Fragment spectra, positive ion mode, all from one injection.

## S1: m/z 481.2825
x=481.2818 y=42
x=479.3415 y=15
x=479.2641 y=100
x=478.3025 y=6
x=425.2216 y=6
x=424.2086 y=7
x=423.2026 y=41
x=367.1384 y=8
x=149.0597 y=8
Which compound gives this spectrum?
Best ion formula, uncertain: C32H37N2O2+. A better scan would help confirm this. Observed at 8.3 min.

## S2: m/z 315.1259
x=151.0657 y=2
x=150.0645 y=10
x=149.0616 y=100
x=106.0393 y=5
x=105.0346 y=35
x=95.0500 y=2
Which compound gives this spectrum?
Likely Diethylene glycol dibenzoate, O=C(OCCOCCOC(=O)c1ccccc1)c1ccccc1 or a close isomer (C18H18O5, [M+H]+). Observed at 8.3 min.
Fragment ions: m/z 149.0616 C9H9O2+; m/z 105.0346 C7H5O+
Chance of each structure for C18H18O5 [M+H]+: 0.45 Diethylene glycol dibenzoate, O=C(OCCOCCOC(=O)c1ccccc1)c1ccccc1; 0.55 something else

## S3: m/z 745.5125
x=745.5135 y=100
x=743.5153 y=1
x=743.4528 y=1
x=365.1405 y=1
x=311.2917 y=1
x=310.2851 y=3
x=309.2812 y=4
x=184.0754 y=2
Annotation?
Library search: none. Formula candidates: C40H73O12+ (81% of fragment height). Observed at 8.5 min.

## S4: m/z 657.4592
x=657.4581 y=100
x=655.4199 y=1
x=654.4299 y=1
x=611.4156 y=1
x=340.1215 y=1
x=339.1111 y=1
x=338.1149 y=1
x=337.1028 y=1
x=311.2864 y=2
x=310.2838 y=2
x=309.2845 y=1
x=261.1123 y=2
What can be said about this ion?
Best ion formula, uncertain: C34H66NaO10+. A better scan would help confirm this. Observed at 8.5 min.

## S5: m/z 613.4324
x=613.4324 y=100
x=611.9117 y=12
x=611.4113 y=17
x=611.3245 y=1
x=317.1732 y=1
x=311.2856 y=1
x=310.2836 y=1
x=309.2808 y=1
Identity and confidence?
Best ion formula, uncertain: C32H62NaO9+. Another ion of the same compound would help confirm this. Observed at 8.5 min.

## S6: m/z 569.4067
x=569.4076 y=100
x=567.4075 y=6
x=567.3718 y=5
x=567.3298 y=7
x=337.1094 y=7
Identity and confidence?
Best ion formula, uncertain: C30H58NaO8+. Another ion of the same compound would help confirm this. Observed at 8.6 min.

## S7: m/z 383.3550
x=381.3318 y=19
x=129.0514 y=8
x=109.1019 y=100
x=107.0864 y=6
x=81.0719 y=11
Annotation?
C24H47O3+; most likely C24H46O3 as [M+H]+. No structure assigned. Observed at 8.7 min.
Fragment ions: m/z 109.1019 C8H13+; m/z 107.0864 C8H11+; m/z 81.0719 C6H9+

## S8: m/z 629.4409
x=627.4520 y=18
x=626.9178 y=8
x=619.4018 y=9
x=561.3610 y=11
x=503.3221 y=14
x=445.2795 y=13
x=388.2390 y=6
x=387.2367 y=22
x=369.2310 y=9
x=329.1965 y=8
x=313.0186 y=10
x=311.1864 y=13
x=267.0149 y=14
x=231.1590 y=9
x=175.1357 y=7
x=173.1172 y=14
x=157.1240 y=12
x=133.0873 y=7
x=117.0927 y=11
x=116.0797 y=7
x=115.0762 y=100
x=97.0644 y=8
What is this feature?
Best ion formula, uncertain: C36H62NaO7+. A better scan would help confirm this. Observed at 8.7 min.
Fragment ions: m/z 369.2310 C20H33O6+; m/z 231.1590 C12H23O4+; m/z 173.1172 C9H17O3+; m/z 157.1240 C9H17O2+; m/z 117.0927 C6H13O2+; m/z 115.0762 C6H11O2+

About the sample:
Species: Homo sapiens
Instrument: maXis
Preparation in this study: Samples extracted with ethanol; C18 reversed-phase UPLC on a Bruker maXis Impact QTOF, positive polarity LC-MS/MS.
Material: oral cavity swab
Clinical group: healthy late preterm infant
Method: C18 RP-UPLC maXis Impact positive mode
Tags: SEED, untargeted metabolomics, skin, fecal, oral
